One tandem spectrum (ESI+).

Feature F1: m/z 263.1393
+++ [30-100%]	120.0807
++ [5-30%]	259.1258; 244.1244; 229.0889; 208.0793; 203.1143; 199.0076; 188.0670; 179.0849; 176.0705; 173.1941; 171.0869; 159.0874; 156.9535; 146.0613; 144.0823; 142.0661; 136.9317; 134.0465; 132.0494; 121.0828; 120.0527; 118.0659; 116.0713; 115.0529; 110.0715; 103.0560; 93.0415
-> Likely formula C14H18N2O3 ([M+H]+, ion C14H19N2O3+). Retention time: 176 s.

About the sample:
Organism listed for the study: Pseudomonas aeruginosa group
Mass spectrometer: maXis
Setting: pH 5.5
Material: sputum culture in artificial CF medium
Health: cystic fibrosis
Dataset: WinCF pH Experiments
